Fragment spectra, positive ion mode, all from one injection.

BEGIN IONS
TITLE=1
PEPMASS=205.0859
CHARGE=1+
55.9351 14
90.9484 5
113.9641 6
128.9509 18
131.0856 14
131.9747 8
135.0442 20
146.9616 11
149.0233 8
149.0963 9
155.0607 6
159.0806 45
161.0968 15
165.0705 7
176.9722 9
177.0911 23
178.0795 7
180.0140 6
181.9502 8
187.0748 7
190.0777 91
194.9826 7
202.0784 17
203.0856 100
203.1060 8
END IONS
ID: Ion formula probably C12H13O3+. tR 5.9 min.

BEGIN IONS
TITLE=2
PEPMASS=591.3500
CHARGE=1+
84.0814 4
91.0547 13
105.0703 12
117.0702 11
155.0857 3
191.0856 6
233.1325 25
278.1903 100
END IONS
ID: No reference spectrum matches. Tentative formulas, best first: C28H51N2O11+, score 0.22; C29H55N2O6S2+, score 0.13. tR 6.0 min.

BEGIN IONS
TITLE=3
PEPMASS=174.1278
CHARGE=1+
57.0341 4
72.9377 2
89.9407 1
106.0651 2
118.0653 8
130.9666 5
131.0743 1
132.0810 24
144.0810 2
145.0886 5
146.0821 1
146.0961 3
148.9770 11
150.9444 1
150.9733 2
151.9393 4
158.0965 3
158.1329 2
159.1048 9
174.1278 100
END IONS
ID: [M+H]+ of C12H15N, probably 2,2,4-Trimethyl-1,2-dihydroquinoline, CC1=CC(C)(C)Nc2ccccc21. Estimated probability 0.77. tR 6.0 min.
Peak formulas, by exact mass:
  106.0651: C7H8N+ (C5H8 lost)
  118.0653: C8H8N+ (C4H8 lost)
  132.0810: C9H10N+ (C3H6 lost)
  144.0810: C10H10N+ (C2H6 lost)
  145.0886: C10H11N+•
  146.0961: C10H12N+ (C2H4 lost)
  158.0965: C11H12N+ (CH4 lost)
  159.1048: C11H13N+•
  174.1278: C12H16N+ precursor
Structure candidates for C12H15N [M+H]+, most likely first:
  2,2,4-Trimethyl-1,2-dihydroquinoline, CC1=CC(C)(C)Nc2ccccc21, p=0.77
  something else, p=0.23

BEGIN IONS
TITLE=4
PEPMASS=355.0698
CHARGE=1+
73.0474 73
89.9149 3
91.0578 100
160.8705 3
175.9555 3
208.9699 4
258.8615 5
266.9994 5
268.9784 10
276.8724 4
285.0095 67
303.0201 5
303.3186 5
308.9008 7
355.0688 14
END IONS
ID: Likely siloxane background ion. Estimated probability 0.95. tR 6.0 min.

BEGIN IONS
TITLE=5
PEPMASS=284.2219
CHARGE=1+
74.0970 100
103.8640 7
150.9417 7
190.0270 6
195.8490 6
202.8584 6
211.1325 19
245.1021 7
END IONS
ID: Ion formula probably C16H30NO3+. Estimated probability 0.81. tR 6.1 min.
Peak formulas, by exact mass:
  74.0970: C4H12N+

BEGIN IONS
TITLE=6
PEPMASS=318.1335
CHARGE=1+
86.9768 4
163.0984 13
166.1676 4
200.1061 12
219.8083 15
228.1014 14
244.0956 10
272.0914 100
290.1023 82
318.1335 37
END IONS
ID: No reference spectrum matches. Formula: undetermined. Precursor loses C2H4 to 290.1023, C2H6O to 272.0914. tR 6.2 min.

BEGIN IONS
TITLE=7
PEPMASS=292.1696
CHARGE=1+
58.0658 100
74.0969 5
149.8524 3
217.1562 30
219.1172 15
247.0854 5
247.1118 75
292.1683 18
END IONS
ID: Tentatively Cotriptyline, CN(C)CC(=O)C=C1c2ccccc2CCc2ccccc21 (C20H21NO, [M+H]+). Estimated probability 0.51. tR 6.2 min.
Peak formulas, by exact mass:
  58.0658: C3H8N+
  74.0969: C4H12N+
  219.1172: C17H15+ (C3H7NO lost)
  247.1118: C18H15O+ (C2H7N lost)
  292.1683: C20H22NO+ precursor
Structure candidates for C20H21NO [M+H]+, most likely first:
  Cotriptyline, CN(C)CC(=O)C=C1c2ccccc2CCc2ccccc21, p=0.51
  2-(2,5-diphenylfuran-3-yl)-N,N-dimethylethanamine, CN(C)CCc1cc(-c2ccccc2)oc1-c1ccccc1, p=0.24
  something else, p=0.25

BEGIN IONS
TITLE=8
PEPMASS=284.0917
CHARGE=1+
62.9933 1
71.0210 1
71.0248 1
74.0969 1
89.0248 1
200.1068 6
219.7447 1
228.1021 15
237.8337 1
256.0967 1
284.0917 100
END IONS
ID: Ion formula probably C16H14NO4+. Estimated probability 0.56. tR 6.3 min.
Peak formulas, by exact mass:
  200.1068: C13H14NO+ (C3O3 lost)
  228.1021: C14H14NO2+ (C2O2 lost)
  256.0967: C15H14NO3+ (CO lost)
  284.0917: C16H14NO4+ precursor

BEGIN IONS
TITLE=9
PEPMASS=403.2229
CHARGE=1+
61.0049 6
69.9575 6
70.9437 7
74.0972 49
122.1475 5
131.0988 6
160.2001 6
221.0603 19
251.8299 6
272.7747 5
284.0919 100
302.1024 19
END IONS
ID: Ion formula probably C22H31N2O5+. Much of the strong signal is not assigned to this ion. tR 6.3 min.

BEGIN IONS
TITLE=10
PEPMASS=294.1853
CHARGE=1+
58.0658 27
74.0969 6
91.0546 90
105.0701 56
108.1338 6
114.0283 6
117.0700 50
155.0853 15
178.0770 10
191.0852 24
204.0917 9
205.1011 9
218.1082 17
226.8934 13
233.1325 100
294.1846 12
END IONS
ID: [M+H]+ of C20H23NO, probably Amitriptylinoxide, C[N+](C)([O-])CCC=C1c2ccccc2CCc2ccccc21. Likely class: Dibenzocycloheptenes. Estimated probability 0.81. tR 6.3 min.
Peak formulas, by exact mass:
  58.0658: C3H8N+ dimethyliminium
  74.0969: C4H12N+
  91.0546: C7H7+ benzyl/tropylium
  105.0701: C8H9+
  117.0700: C9H9+
  155.0853: C12H11+
  191.0852: C15H11+
  205.1011: C16H13+ (piece *C=C1c2ccccc2CCc2ccccc21)
  233.1325: C18H17+ (piece *CCC=C1c2ccccc2CCc2ccccc21)
  294.1846: C20H24NO+ precursor
Structure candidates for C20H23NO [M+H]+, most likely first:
  Amitriptylinoxide, C[N+](C)([O-])CCC=C1c2ccccc2CCc2ccccc21, p=0.81
  something else, p=0.19

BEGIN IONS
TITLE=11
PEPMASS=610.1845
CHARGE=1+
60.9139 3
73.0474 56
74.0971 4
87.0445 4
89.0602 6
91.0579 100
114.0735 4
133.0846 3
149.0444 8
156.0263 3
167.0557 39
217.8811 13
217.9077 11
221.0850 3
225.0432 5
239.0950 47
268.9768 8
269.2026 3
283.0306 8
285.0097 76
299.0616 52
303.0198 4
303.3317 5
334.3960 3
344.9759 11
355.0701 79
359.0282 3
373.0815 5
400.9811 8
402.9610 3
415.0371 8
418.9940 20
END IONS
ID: Likely siloxane background ion. Estimated probability 0.95. tR 6.3 min.

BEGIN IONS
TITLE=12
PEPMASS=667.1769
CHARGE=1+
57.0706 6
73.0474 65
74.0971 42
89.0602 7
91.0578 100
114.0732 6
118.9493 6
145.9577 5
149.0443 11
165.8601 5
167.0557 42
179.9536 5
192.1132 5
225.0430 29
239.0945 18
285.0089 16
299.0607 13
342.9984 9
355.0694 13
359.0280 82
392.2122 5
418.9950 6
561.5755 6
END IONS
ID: Likely siloxane background ion. Estimated probability 0.95. tR 6.4 min.

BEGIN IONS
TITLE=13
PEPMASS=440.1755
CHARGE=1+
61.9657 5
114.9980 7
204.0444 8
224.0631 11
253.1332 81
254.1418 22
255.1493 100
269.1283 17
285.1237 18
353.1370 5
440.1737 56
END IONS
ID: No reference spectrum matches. Formula: undetermined. tR 6.5 min.

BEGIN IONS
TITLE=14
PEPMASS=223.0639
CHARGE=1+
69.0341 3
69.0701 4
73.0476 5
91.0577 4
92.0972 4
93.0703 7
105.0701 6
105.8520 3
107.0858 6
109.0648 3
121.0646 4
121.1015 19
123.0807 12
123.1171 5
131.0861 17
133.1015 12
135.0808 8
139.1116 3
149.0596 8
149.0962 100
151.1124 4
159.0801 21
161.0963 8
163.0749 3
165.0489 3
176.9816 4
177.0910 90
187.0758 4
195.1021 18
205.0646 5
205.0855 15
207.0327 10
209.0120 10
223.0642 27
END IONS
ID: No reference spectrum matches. Formula: undetermined. tR 6.6 min.

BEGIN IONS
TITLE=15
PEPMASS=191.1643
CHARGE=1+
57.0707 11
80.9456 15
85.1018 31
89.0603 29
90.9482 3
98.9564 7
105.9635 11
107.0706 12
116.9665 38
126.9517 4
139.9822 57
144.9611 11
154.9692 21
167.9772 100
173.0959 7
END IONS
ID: Likely inorganic or metal-containing ion. Estimated probability 0.80. tR 6.6 min.

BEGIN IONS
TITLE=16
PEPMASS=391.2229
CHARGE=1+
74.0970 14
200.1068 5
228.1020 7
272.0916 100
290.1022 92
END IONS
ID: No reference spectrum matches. Tentative formulas, best first: C21H31N2O5+, score 0.27. tR 6.6 min.

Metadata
Instrument: Q Exactive
Study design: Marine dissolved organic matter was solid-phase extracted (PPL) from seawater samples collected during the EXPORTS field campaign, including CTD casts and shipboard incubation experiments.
Run details: run type: pooled QC; method: LC-MS/MS positive mode, Q Exactive
Title: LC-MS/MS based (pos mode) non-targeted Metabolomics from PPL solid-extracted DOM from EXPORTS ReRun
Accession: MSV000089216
